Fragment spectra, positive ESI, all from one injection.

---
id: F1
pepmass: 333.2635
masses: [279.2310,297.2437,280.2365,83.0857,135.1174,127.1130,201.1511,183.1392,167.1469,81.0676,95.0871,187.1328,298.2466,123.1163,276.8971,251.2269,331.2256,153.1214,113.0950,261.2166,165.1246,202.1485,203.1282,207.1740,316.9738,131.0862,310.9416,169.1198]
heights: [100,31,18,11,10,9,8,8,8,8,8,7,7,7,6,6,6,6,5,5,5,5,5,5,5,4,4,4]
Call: Ion C18H37O5+, likely [M+H]+ of C18H36O5; structure open. This scan alone may not settle the call. tR 254 s.
Assigned peaks: m/z 83.0857 C6H11+ | m/z 113.0950 C7H13O+ | m/z 123.1163 C9H15+ | m/z 131.0862 C10H11+ | m/z 135.1174 C10H15+ | m/z 187.1328 C10H19O3+ | m/z 203.1282 C10H19O4+ | m/z 279.2310 C18H31O2+ | m/z 297.2437 C18H33O3+

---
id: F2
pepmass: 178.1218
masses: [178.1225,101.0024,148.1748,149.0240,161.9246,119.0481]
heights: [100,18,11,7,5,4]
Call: The ion is C11H16NO+. This scan alone may not settle the call. tR 245 s.

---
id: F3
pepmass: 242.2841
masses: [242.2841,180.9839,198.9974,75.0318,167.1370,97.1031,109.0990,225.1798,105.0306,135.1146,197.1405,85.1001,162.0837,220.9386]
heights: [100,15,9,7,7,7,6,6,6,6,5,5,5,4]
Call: The ion is C16H36N+. tR 283 s.

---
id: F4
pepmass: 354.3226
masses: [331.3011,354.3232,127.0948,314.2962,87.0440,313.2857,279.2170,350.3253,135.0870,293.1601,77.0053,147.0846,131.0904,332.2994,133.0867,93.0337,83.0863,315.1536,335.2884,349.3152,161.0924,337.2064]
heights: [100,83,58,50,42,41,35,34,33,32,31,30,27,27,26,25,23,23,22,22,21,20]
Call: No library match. No formula scored well. Fragments with one fitting formula: 93.0337 C6H5O+, 87.0440 C4H7O2+, 83.0863 C6H11+. tR 382 s.

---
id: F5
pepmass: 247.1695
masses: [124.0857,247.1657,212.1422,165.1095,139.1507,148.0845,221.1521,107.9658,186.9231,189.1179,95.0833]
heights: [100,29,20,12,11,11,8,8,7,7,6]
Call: Tentative composition C16H23O2+. This spectrum alone may not be enough to confirm it. Some main peaks are unassigned, so the spectrum may be mixed. tR 400 s.

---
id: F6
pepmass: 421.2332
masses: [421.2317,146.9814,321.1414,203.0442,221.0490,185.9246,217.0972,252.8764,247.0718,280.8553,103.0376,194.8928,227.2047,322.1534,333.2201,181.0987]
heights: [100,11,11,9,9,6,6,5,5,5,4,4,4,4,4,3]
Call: [M+Na]+ of C18H39O7P: Tri(butoxyethyl)phosphate, CCCCOCCOP(=O)(OCCOCCCC)OCCOCCCC, or an isomer much like it. tR 334 s.

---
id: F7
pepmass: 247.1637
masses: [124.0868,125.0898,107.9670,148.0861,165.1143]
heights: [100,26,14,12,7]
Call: Tentative composition C12H19N6+. tR 425 s.
Assigned peaks: m/z 124.0868 C6H10N3+ | m/z 148.0861 C8H10N3+

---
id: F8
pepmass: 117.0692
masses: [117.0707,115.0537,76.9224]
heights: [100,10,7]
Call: Tentative composition C9H9+. This scan alone may not settle the call. tR 188 s.

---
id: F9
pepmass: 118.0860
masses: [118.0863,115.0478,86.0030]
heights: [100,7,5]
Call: Tentative composition C5H12NO2+. This scan alone may not settle the call. tR 264 s.

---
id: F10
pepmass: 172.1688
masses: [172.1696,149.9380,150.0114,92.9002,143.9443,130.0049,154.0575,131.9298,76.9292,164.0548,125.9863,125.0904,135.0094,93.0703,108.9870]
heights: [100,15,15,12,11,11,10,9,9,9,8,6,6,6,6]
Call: Tentative composition C10H22NO+. This scan alone may not settle the call. tR 227 s.

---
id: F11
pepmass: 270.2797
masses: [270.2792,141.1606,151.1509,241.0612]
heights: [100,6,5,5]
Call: Tentative composition C17H36NO+. tR 423 s.

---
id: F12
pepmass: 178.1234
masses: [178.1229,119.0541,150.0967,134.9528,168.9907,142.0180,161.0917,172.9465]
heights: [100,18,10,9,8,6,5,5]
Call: Tentative composition C11H16NO+. This scan alone may not settle the call. tR 128 s.

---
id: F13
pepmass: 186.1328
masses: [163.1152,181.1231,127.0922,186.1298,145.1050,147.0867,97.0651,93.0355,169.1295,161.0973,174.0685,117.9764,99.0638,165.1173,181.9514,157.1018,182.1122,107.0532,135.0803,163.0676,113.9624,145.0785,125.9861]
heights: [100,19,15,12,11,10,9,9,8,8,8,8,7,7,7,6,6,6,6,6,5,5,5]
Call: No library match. No formula scored well. tR 188 s.

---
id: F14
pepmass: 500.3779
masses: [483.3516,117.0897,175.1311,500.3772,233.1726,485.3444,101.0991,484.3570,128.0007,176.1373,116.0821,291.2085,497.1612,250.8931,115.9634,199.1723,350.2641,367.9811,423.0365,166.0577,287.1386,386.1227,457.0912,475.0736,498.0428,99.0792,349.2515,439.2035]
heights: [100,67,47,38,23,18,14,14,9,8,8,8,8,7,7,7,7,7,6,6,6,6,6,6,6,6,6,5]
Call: Tentative composition C24H54NO9+. This scan alone may not settle the call. tR 231 s.

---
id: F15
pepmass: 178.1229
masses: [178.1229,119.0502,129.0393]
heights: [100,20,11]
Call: The ion is C11H16NO+. This scan alone may not settle the call. tR 283 s.

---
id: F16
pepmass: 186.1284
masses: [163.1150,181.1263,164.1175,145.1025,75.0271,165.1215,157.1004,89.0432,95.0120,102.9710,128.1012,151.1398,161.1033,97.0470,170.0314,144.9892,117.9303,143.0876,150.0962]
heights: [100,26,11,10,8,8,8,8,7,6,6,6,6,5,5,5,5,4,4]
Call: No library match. No formula scored well. Fragments with one fitting formula: 157.1004 C12H13+. tR 205 s.

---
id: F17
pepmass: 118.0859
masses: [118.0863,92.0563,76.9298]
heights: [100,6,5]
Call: The ion is C5H12NO2+. This scan alone may not settle the call. tR 160 s.

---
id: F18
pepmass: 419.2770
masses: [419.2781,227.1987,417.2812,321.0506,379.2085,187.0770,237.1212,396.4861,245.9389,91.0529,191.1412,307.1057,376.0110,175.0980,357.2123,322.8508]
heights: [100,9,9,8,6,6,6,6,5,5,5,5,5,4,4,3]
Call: Tentative composition C25H39O5+. This scan alone may not settle the call. tR 355 s.

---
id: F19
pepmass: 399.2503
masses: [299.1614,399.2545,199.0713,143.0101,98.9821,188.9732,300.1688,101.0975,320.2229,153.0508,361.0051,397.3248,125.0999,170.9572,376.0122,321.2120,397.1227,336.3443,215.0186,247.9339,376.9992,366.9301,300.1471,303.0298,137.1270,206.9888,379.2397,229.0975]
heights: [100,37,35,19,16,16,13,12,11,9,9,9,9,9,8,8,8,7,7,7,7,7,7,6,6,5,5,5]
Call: Likely Tri(butoxyethyl)phosphate, CCCCOCCOP(=O)(OCCOCCCC)OCCOCCCC or a close isomer (C18H39O7P, [M+H]+). Class: Organic phosphoric acids and derivatives. tR 335 s.
Assigned peaks: m/z 143.0101 C2H8O5P+ | m/z 199.0713 C6H16O5P+ | m/z 299.1614 C12H28O6P+ | m/z 399.2545 precursor
Chance of each structure for C18H39O7P [M+H]+: Tri(butoxyethyl)phosphate, CCCCOCCOP(=O)(OCCOCCCC)OCCOCCCC: 0.55 | tris[1-(2-methylpropoxy)ethyl] phosphate, CC(C)COC(C)OP(=O)(OC(C)OCC(C)C)OC(C)OCC(C)C: 0.17 | something else: 0.28

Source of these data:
MS platform: maXis
Study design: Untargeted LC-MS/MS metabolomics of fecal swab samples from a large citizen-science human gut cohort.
This injection: run type: blank
Title: AmericanGut3K dataset
